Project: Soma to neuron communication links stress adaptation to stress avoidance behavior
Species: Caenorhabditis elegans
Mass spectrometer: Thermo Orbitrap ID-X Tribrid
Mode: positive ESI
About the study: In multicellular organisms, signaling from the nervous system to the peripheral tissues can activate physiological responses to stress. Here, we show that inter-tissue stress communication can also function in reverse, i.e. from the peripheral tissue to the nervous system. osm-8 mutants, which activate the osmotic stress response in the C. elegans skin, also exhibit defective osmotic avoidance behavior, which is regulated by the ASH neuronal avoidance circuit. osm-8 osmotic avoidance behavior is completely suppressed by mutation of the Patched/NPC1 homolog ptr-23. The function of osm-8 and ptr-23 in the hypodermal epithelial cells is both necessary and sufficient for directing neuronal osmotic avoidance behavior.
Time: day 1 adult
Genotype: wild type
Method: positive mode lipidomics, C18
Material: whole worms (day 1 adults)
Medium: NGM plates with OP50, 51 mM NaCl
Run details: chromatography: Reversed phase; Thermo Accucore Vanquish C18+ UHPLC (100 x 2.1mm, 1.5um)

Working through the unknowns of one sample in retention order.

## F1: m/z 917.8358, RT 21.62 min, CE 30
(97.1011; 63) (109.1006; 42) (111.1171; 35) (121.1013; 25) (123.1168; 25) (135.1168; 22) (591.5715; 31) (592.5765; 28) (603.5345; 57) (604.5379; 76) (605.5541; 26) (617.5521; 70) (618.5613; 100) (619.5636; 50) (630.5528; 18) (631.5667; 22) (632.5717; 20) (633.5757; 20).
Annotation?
Ion formula C58H110NO6+; adduct and structure open. Likely class: Glycerolipids. What was isolated is the M+1 isotope of that ion. The spectrum may be mixed.

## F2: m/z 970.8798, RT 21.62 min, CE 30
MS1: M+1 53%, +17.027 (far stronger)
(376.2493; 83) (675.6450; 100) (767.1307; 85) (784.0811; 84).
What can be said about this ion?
Tentative composition C62H116NO6+.

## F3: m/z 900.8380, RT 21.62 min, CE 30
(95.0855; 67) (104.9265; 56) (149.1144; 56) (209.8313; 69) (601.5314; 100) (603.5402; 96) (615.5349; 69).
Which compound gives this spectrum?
Tentative composition C58H110NO5+. This scan alone may not settle the call. Much of the strong signal is not assigned to this ion. The spectrum may be mixed.

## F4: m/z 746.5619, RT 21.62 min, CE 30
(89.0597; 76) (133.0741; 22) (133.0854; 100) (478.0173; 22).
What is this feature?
Tentative composition C37H80NO13+.

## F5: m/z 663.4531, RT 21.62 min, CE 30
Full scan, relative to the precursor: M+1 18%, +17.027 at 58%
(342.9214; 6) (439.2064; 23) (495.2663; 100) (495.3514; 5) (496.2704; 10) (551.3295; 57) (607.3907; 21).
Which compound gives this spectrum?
Precursor loses C4H8 to 607.3907. [M+H]+ of C42H63O4P, probably Tris(2,4-di-tert-butylphenyl)phosphate, CC(C)(C)c1ccc(OP(=O)(Oc2ccc(C(C)(C)C)cc2C(C)(C)C)Oc2ccc(C(C)(C)C)cc2C(C)(C)C)c(C(C)(C)C)c1. Likely class: Organic phosphoric acids and derivatives.
Candidates for C42H63O4P [M+H]+, with the chance of each: Tris(2,4-di-tert-butylphenyl)phosphate, CC(C)(C)c1ccc(OP(=O)(Oc2ccc(C(C)(C)C)cc2C(C)(C)C)Oc2ccc(C(C)(C)C)cc2C(C)(C)C)c(C(C)(C)C)c1 (0.82); other (0.18)

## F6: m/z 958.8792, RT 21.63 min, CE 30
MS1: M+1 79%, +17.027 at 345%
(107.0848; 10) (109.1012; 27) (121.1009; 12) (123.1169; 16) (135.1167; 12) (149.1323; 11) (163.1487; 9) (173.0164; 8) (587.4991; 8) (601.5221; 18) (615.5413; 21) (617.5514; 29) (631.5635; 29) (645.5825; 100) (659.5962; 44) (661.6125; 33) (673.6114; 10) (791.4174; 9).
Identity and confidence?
Ion formula C61H116NO6+; adduct and structure open. Likely class: Glycerolipids.

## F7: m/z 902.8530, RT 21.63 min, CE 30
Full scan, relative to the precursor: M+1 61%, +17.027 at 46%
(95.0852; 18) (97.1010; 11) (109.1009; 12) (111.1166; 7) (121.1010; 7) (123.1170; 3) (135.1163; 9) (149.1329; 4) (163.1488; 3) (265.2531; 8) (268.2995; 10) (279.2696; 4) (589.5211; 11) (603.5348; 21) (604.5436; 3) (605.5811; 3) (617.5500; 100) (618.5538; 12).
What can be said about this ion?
Tentative composition C58H112NO5+.

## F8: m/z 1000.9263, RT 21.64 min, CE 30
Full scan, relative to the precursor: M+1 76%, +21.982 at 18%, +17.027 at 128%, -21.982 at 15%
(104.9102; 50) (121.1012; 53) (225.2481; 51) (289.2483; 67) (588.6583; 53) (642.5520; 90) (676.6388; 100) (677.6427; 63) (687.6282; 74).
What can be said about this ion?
Tentative composition C64H122NO6+.

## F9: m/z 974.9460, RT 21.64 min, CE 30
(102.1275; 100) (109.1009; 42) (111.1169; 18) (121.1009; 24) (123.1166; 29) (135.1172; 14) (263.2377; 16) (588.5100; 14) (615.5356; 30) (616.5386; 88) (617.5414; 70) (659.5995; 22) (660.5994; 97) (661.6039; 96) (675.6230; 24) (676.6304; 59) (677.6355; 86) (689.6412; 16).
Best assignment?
Small ions: 123.1166 C9H15+, 109.1009 C8H13+, 102.1275 C6H16N+. The spectrum may be mixed.

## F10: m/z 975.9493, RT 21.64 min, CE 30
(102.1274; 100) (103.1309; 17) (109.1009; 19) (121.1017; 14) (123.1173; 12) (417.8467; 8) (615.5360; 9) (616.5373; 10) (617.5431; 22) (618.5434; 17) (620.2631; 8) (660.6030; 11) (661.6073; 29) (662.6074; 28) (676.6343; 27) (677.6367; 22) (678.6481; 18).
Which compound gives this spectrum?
Small ions: 109.1009 C8H13+, 102.1274 C6H16N+. The spectrum may be mixed.

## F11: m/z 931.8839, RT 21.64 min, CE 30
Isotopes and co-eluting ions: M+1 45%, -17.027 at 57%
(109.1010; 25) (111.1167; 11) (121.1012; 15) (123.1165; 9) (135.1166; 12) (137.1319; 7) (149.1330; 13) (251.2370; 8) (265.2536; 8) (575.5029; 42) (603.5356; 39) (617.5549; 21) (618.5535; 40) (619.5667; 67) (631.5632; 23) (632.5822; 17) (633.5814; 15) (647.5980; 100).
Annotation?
Small ions: 135.1166 C10H15+, 121.1012 C9H13+, 109.1010 C8H13+.

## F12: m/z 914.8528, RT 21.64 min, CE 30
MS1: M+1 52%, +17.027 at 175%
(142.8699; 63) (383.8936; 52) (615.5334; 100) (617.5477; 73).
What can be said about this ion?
Tentative composition C59H112NO5+.

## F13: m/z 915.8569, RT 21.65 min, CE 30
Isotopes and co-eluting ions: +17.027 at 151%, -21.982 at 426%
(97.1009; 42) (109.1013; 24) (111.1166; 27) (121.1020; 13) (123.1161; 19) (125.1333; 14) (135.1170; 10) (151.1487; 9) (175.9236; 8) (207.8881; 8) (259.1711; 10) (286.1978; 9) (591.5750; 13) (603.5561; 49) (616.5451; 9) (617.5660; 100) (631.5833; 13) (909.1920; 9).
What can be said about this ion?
Tentative composition C59H112NO5+. What was isolated is the M+1 isotope of that ion.

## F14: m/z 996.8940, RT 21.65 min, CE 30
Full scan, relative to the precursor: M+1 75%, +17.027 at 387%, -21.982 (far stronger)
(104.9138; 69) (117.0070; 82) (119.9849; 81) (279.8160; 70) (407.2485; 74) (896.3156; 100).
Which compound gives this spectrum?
Tentative composition C62H119NNaO6+. This ion alone may not settle the call. Much of the strong signal is not assigned to this ion.

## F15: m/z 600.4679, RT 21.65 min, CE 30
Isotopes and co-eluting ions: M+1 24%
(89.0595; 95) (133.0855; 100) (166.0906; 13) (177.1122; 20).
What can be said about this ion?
[M+NH4]+ of C30H62O10; probably Polidocanol, CCCCCCCCCCCCOCCOCCOCCOCCOCCOCCOCCOCCOCCO or a near isomer. Likely class: Organooxygen compounds.
Candidates for C30H62O10 [M+NH4]+, with the chance of each: Polidocanol, CCCCCCCCCCCCOCCOCCOCCOCCOCCOCCOCCOCCOCCO (0.82); other (0.18)

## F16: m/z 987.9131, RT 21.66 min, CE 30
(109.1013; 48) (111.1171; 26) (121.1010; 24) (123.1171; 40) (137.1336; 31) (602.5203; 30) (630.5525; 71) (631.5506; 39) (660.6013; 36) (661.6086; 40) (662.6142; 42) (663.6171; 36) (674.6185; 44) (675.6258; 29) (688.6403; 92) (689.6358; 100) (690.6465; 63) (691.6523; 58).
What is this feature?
Ion formula C63H120NO6+; adduct and structure open. What was isolated is the M+1 isotope of that ion.

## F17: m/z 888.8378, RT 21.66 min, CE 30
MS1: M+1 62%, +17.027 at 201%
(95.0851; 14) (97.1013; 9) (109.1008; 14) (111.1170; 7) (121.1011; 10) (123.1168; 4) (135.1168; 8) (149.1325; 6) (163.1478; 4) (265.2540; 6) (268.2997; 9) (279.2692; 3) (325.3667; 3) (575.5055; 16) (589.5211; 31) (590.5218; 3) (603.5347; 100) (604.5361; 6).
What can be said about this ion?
Tentative composition C57H110NO5+.

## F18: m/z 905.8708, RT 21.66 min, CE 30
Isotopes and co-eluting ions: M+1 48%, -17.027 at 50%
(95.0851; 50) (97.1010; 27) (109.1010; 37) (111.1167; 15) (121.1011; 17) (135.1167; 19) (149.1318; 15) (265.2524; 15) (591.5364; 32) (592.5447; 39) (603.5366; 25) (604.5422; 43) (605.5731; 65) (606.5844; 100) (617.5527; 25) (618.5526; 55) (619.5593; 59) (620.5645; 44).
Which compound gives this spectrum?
Tentative composition C58H114NO5+. What was isolated is the M+1 isotope of that ion.

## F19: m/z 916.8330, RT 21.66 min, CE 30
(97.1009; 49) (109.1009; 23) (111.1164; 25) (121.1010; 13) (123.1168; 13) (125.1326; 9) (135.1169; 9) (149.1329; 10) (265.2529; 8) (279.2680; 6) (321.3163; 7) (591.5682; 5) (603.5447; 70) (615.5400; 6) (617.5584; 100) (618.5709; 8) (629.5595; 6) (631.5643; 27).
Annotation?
Ion formula C58H110NO6+; adduct and structure open. Likely class: Glycerolipids. This scan alone may not settle the call. The spectrum may be mixed.

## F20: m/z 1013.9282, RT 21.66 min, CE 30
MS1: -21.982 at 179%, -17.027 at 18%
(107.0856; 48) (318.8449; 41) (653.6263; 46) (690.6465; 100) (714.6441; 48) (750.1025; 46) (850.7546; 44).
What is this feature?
Tentative composition C65H122NO6+. What was isolated is the M+1 isotope of that ion.

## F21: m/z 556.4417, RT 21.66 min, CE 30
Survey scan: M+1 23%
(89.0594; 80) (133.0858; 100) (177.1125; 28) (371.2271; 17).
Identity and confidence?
[M+NH4]+ of C28H58O9; probably Octaethylene glycol monododecyl ether, CCCCCCCCCCCCOCCOCCOCCOCCOCCOCCOCCOCCO or a near isomer. Likely class: Organooxygen compounds.
Candidates for C28H58O9 [M+NH4]+, with the chance of each: Octaethylene glycol monododecyl ether, CCCCCCCCCCCCOCCOCCOCCOCCOCCOCCOCCOCCO (0.75); other (0.25)

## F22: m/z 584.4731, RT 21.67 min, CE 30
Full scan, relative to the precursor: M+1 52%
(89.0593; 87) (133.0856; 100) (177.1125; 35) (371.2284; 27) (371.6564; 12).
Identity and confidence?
Tentatively CCCCCCCCCCCCCCOCCOCCOCCOCCOCCOCCOCCOCCO or a related isomer (C30H62O9, [M+NH4]+). Likely class: Organooxygen compounds.
Candidates for C30H62O9 [M+NH4]+, with the chance of each: CCCCCCCCCCCCCCOCCOCCOCCOCCOCCOCCOCCOCCO (0.60); other (0.40)

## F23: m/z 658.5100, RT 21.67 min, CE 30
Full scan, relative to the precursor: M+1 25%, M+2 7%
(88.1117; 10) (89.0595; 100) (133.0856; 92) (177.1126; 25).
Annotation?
Tentative composition C33H72NO11+. Likely class: Organooxygen compounds.
Candidates for C33H68O11 [M+NH4]+, with the chance of each: C13-Alcohol-10-ethoxylate, CCCCCCCCCCCCCOCCOCCOCCOCCOCCOCCOCCOCCOCCOCCO (0.16); other (0.84)

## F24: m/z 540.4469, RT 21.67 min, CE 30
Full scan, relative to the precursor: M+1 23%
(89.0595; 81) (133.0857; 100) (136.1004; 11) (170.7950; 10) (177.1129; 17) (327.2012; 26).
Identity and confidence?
Tentatively CCCCCCCCCCCCCCOCCOCCOCCOCCOCCOCCOCCO or a related isomer (C28H58O8, [M+NH4]+). Likely class: Organooxygen compounds.
Candidates for C28H58O8 [M+NH4]+, with the chance of each: CCCCCCCCCCCCCCOCCOCCOCCOCCOCCOCCOCCO (0.60); other (0.40)

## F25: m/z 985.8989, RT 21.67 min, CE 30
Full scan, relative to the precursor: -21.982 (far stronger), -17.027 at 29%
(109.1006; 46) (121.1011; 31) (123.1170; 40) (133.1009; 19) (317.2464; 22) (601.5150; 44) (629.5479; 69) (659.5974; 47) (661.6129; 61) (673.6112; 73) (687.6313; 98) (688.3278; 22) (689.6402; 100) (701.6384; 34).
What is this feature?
Ion formula C63H118NO6+; adduct and structure open. Likely class: Glycerolipids. What was isolated is the M+1 isotope of that ion.
